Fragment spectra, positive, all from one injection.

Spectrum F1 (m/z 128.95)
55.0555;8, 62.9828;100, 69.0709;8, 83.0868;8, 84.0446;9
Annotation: Formula: undetermined. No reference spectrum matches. Observed at 1430 s.

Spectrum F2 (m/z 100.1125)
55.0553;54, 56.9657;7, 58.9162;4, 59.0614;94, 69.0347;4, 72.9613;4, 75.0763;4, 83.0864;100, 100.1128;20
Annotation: Small ions: 83.0864 C6H11+, 55.0553 C4H7+. Formula: undetermined. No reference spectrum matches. Observed at 1472 s.

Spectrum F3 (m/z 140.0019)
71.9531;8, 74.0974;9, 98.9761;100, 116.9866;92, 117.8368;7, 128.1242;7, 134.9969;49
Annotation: Reads as inorganic or metal-containing ion. Observed at 1370 s.

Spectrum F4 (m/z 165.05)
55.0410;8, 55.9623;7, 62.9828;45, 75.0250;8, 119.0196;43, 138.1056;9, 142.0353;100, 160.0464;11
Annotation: Reads as magnesium adduct ion (MgC6H9N2O2+). This scan alone may not settle the call. Observed at 1365 s.

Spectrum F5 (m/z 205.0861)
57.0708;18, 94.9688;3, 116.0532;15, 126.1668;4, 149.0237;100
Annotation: Small ions: 57.0708 C4H9+. Formula: undetermined. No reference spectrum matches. Observed at 1379 s.

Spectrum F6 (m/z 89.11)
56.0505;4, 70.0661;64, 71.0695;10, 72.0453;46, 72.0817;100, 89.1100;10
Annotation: Small ions: 72.0817 C4H10N+. Formula: undetermined. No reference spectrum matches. Observed at 1329 s.

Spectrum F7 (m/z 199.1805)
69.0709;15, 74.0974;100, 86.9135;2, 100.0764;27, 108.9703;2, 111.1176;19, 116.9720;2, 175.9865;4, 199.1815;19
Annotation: Small ions: 111.1176 C8H15+, 74.0974 C4H12N+, 69.0709 C5H9+. Formula: undetermined. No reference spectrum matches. Observed at 1404 s.

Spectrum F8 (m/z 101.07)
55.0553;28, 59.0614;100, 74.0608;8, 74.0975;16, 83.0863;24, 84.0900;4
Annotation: Small ions: 74.0608 C3H8NO+, 59.0614 C2H7N2+. Formula: undetermined. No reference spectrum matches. Observed at 1505 s.

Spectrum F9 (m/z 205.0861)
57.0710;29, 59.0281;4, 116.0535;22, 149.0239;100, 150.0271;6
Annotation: Small ions: 57.0710 C4H9+. Formula: undetermined. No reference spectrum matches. Observed at 1537 s.

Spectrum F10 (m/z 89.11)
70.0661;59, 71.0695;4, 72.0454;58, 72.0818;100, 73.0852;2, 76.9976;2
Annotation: Small ions: 72.0818 C4H10N+. Formula: undetermined. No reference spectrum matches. Observed at 1424 s.

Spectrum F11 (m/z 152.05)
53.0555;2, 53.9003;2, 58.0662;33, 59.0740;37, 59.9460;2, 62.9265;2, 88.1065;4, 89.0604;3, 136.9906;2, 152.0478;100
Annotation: Small ions: 89.0604 C4H9O2+, 58.0662 C3H8N+. Formula: undetermined. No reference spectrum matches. Observed at 1460 s.

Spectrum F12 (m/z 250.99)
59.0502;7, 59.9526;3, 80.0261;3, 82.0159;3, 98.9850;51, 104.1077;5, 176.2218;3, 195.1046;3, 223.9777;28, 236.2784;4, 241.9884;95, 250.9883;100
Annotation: Reads as inorganic or metal-containing ion. Observed at 1406 s.

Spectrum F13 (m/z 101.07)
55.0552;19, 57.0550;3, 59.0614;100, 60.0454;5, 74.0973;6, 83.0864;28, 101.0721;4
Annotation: Small ions: 59.0614 C2H7N2+, 55.0552 C4H7+. Formula: undetermined. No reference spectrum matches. Observed at 1347 s.

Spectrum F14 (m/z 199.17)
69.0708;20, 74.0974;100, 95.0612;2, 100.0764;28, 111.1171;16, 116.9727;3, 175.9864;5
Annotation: Small ions: 111.1171 C8H15+, 69.0708 C5H9+. Formula: undetermined. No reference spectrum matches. Observed at 1517 s.

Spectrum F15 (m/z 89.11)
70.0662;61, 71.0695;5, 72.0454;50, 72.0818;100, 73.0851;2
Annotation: Small ions: 72.0818 C4H10N+. Formula: undetermined. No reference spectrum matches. Observed at 1371 s.

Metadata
Species: Bradyrhizobium
MS platform: Q Exactive
Preparation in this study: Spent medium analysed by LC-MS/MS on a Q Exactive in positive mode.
Strain: URHA0013
Method: Q Exactive, positive mode, LC-MS/MS
Treatment: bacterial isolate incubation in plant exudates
Material: spent medium
Project: Avena isolates exudates uptake
